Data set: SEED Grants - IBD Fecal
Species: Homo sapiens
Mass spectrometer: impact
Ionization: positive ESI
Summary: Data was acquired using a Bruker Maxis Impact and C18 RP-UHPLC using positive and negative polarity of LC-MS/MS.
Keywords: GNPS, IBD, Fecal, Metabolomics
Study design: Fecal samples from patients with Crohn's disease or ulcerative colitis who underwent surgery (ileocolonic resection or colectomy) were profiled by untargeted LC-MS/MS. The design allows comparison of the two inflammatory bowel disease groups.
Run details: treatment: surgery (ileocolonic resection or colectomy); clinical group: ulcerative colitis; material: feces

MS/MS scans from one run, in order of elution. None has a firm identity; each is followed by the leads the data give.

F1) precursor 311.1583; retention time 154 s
311.1576 , 1.000 = precursor
293.1476 , 0.086 = C15H21N2O4+ loss of H2O
212.1111 , 0.116
211.1046 , 0.301 = C10H15N2O3+ loss of C5H8O2
209.1250 , 0.053 = C11H17N2O2+ loss of C4H6O3
194.1023 , 0.054
193.0944 , 0.238 = C10H13N2O2+ loss of C5H10O3
178.0941 , 0.058
149.0739 , 0.043
120.0794 , 0.043 = C8H10N+ loss of C7H13NO5
112.0384 , 0.102 = C5H6NO2+ loss of C10H17NO3
111.0535 , 0.066 = C5H7N2O+
101.0600 , 0.041 = C5H9O2+
Result: C15H23N2O5+; most likely C15H22N2O5 as [M+H]+. No structure assigned. This scan alone may not settle the call.

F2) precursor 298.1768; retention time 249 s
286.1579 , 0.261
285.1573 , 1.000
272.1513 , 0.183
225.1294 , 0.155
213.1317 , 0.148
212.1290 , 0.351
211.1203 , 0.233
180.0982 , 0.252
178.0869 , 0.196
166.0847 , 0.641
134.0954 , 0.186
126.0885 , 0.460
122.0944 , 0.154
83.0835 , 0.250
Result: Fragments with one fitting formula: 134.0954 C9H12N+, 83.0835 C6H11+.

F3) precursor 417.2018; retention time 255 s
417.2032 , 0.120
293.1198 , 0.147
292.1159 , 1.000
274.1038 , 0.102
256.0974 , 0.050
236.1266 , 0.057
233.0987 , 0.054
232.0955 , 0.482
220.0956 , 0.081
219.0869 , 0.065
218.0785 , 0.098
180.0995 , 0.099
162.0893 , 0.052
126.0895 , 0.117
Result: Formula candidates: C22H29N2O6+ (score 0.29, explains 90%).

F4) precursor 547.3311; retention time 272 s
547.3263 , 0.068 = precursor
427.2761 , 0.087
426.2740 , 0.904
425.2618 , 0.211
424.2571 , 1.000
302.1900 , 0.118
301.1889 , 0.747
300.1776 , 0.237
299.1729 , 0.580 = C18H23N2O2+
180.1008 , 0.038
166.0862 , 0.068 = C9H12NO2+
Result: C32H43N4O4+; most likely C32H42N4O4 as [M+H]+. No structure assigned. Class: Tetrapyrroles and derivatives.

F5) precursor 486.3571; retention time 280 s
472.3409 , 0.181 = C29H46NO4+ loss of CH2
469.3151 , 0.096
468.3092 , 0.220
451.3018 , 0.078
450.2962 , 0.177
431.3306 , 0.180
430.3308 , 1.000 = C27H44NO3+ loss of C3H4O
412.3193 , 0.348 = C27H42NO2+ loss of C3H6O2
383.2920 , 0.321 = C26H39O2+ loss of C4H9NO2
273.2197 , 0.649 = C19H29O+
255.2073 , 0.150 = C19H27+
178.1202 , 0.074 = C11H16NO+
161.1300 , 0.193 = C12H17+
147.1161 , 0.057 = C11H15+
Result: Best ion formula, uncertain: C30H48NO4+. Class: Steroids and steroid derivatives.
Ranked candidates for C30H47NO4 [M+H]+: 11% CC(=O)OC1CCC2(C)C(CCC3C2CCC2(C)C3CC3OC4(CCC(C)CN4C=O)C(C)C32)C1; 4% CCC(=O)OC1CCC2(C)C(CCC3C2CCC2(C)C3CC3OC4(NCC(C)CC4=O)C(C)C32)C1 (in silico); 85% not listed

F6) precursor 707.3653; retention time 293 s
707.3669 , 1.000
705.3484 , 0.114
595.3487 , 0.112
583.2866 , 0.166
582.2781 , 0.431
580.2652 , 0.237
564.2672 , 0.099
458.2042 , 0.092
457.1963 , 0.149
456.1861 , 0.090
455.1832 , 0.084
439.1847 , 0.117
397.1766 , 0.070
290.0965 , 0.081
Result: Formula candidates: C43H51N2O7+ (score 0.12, explains 93%).

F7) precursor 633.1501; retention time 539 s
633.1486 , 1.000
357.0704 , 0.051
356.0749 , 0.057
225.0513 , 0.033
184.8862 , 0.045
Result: Likely siloxane background ion. This scan alone may not settle the call.

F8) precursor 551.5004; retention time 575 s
298.3470 , 0.433
265.2523 , 1.000 = C18H33O+
247.2386 , 0.635 = C18H31+
237.2204 , 0.325 = C16H29O+
219.2082 , 0.337 = C16H27+
184.8848 , 0.393
139.1083 , 0.310
135.1155 , 0.528 = C10H15+
121.1015 , 0.310 = C9H13+
Result: Best ion formula, uncertain: C35H67O4+.
